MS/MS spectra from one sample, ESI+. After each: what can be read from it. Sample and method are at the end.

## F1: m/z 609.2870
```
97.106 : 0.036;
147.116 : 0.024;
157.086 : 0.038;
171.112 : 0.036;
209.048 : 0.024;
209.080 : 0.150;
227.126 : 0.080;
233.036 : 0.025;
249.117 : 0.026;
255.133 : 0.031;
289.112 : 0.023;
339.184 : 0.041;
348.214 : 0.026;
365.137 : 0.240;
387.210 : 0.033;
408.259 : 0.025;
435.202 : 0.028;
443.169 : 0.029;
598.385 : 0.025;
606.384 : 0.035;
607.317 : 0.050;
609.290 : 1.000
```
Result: Fragments with one fitting formula: 157.086 C8H13O3+, 147.116 C11H15+. It comes off at 251 s.

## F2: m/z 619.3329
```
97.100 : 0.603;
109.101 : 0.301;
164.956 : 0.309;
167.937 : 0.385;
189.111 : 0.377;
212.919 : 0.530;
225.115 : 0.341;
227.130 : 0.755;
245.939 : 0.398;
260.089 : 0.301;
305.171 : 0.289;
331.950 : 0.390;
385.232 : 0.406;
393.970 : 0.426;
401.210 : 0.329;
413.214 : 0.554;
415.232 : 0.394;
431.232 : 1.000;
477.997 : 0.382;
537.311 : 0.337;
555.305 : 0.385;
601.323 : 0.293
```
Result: Neutral losses: H2O to 601.323. Fragments with one fitting formula: 109.101 C8H13+. It comes off at 246 s.

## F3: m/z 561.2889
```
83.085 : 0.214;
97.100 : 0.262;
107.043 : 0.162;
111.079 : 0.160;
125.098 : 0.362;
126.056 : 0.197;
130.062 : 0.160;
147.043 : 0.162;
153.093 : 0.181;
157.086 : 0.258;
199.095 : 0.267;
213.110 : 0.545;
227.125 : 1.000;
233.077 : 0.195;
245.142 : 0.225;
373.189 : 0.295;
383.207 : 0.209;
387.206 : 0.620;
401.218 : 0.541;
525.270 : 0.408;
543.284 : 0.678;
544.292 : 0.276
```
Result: Fragments with one fitting formula: 97.100 C7H13+, 83.085 C6H11+. It comes off at 238 s.

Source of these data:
Organism: Homo sapiens
Mass spectrometer: maXis
Sample metadata: treatment: antibiotic use within <1 month; clinical group: vaginal birth; material: stool; extract: 90% EtOH
Title: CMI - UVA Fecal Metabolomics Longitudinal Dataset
